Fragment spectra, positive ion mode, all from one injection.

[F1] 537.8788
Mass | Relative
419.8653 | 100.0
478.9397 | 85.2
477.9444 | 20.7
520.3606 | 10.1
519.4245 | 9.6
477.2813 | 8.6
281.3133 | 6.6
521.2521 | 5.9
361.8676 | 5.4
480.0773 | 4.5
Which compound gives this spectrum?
Likely inorganic or metal-containing ion. This scan alone may not settle the call. (p = 0.78). RT 1895 s.

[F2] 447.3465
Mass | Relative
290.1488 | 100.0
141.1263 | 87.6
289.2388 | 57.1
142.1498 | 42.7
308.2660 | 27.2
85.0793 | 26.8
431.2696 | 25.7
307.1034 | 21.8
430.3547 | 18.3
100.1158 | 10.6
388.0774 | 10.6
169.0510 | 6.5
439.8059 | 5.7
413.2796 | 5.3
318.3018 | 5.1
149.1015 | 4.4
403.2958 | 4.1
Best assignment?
Tentative composition C28H47O4+. RT 1899 s.

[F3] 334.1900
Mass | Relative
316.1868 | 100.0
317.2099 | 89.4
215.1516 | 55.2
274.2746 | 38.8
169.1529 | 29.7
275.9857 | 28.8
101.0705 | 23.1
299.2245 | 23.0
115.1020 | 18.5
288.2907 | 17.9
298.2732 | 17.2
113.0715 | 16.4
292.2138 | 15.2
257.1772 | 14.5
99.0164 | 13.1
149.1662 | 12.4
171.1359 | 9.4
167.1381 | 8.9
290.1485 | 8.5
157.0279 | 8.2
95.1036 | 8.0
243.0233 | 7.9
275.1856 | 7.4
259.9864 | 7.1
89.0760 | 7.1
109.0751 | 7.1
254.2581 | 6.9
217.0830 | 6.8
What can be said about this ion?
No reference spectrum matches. Formula: undetermined. By mass alone: 113.0715 C5H9N2O+, 101.0705 C4H9N2O+. RT 1905 s.

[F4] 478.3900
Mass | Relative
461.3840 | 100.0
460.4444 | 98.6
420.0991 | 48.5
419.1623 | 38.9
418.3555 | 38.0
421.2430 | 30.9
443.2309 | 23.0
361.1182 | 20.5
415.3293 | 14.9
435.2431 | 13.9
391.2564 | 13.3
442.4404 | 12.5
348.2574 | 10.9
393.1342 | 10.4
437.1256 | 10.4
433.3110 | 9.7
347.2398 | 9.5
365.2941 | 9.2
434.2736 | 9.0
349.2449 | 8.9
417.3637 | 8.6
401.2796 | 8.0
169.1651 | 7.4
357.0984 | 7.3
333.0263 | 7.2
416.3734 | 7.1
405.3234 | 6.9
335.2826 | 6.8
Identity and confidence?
Tentative composition C29H52NO4+. This scan alone may not settle the call. RT 1913 s.

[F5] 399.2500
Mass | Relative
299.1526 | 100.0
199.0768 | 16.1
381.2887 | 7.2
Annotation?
Ion formula C18H40O7P+; adduct and structure open. This scan alone may not settle the call. Some main peaks are unassigned, so the spectrum may be mixed. RT 1917 s.

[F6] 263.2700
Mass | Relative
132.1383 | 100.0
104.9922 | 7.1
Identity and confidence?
Tentative composition C14H35N2O2+. (p = 0.74). RT 1921 s.

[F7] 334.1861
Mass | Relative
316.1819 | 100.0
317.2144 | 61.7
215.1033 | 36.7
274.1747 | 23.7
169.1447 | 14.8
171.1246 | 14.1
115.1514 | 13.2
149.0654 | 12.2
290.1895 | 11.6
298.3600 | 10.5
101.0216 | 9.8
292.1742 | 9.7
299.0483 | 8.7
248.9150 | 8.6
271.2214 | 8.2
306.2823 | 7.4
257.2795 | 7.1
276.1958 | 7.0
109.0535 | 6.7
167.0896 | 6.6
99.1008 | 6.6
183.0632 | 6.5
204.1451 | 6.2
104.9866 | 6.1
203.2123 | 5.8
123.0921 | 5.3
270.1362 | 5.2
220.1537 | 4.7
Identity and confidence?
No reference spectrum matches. Formula: undetermined. By mass alone: 169.1447 C8H17N4+, 123.0921 C7H11N2+. RT 1932 s.

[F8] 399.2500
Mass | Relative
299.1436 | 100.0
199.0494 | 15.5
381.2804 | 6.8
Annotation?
Ion formula C18H40O7P+; adduct and structure open. This scan alone may not settle the call. Some main peaks are unassigned, so the spectrum may be mixed. RT 1940 s.

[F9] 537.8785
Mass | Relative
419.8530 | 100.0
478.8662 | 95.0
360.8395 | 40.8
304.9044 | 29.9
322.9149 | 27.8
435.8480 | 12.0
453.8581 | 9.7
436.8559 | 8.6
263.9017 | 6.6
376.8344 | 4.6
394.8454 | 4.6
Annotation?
Likely inorganic or metal-containing ion. (p = 0.80). RT 1946 s.

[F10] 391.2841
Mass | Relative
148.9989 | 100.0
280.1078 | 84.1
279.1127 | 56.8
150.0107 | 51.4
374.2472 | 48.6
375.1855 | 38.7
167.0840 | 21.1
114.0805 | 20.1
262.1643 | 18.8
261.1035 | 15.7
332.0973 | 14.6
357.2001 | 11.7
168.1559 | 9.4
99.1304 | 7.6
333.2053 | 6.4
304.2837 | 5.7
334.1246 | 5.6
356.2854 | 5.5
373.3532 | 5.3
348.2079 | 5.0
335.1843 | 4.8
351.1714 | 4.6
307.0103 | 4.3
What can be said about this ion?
Tentative composition C24H39O4+. This scan alone may not settle the call. Some main peaks are unassigned, so the spectrum may be mixed. RT 1953 s.

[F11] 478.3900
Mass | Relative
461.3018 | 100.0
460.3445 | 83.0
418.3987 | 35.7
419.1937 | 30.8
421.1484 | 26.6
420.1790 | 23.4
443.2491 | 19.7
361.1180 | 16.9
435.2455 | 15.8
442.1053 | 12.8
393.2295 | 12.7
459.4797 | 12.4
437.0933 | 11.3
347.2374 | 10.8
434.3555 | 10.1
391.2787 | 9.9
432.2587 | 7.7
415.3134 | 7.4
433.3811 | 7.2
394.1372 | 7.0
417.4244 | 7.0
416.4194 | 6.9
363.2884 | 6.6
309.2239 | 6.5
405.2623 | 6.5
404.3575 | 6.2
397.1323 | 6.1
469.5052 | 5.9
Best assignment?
Tentative composition C29H52NO4+. This scan alone may not settle the call. RT 1966 s.

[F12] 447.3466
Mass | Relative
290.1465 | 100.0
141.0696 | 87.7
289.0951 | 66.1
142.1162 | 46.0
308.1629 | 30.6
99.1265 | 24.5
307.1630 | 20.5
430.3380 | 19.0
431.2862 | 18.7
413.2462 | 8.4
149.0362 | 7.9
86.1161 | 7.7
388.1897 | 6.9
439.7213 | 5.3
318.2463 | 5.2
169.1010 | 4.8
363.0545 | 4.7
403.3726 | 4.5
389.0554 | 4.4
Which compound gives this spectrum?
Tentative composition C28H47O4+. Some main peaks are unassigned, so the spectrum may be mixed. RT 1977 s.

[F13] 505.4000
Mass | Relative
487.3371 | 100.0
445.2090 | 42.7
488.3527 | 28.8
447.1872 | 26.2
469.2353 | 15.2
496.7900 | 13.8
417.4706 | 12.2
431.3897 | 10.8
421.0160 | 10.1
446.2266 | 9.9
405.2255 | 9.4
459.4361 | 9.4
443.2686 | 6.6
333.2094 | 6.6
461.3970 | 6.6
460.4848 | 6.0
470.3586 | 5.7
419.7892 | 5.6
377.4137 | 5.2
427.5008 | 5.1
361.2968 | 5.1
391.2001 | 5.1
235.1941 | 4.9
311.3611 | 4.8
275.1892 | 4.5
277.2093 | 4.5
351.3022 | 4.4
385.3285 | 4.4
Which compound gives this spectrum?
Tentative composition C30H53N2O4+. This scan alone may not settle the call. RT 1982 s.

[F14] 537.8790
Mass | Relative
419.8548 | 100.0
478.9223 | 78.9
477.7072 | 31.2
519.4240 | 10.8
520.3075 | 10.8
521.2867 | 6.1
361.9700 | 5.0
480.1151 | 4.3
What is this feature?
Likely inorganic or metal-containing ion. (p = 0.80). RT 1999 s.

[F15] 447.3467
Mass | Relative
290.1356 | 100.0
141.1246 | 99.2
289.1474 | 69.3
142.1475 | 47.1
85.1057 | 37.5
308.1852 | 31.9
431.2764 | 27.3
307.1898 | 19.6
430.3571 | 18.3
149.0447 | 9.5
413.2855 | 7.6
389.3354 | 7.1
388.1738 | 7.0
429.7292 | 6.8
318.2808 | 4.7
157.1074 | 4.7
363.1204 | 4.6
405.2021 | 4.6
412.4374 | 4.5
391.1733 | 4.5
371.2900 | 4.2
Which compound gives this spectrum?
Tentative composition C28H47O4+. Some main peaks are unassigned, so the spectrum may be mixed. RT 2015 s.

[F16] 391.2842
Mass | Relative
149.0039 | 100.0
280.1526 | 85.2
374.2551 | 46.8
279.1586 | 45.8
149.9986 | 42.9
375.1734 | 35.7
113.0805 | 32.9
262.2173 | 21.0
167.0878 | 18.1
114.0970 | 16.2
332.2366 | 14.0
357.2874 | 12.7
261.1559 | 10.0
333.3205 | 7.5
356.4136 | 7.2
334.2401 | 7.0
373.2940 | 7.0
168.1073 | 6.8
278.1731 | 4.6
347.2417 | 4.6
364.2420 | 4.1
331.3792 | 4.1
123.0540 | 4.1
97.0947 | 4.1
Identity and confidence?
Tentative composition C24H39O4+. This scan alone may not settle the call. Some main peaks are unassigned, so the spectrum may be mixed. RT 2017 s.

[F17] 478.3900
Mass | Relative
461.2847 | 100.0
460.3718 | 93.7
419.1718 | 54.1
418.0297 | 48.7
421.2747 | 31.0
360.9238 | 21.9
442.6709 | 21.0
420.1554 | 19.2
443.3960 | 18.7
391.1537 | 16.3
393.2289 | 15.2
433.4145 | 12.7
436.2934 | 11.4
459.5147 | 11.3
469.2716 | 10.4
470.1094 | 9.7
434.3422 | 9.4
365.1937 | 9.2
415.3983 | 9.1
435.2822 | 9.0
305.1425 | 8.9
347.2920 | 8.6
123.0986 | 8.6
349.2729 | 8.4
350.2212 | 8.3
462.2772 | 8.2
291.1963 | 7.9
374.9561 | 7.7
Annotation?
Tentative composition C29H52NO4+. This scan alone may not settle the call. RT 2018 s.

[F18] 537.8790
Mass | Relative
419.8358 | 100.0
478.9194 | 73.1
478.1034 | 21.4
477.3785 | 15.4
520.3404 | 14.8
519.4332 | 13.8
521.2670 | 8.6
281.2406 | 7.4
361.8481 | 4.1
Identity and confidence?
Likely inorganic or metal-containing ion. This scan alone may not settle the call. (p = 0.78). RT 2026 s.

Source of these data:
Mass spectrometer: LTQ Velos ETD
Study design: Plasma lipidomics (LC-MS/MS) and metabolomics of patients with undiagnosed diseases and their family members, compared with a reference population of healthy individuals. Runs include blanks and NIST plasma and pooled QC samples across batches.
Run type: pooled QC
Method: LC-MS/MS lipidomics, positive mode
Project: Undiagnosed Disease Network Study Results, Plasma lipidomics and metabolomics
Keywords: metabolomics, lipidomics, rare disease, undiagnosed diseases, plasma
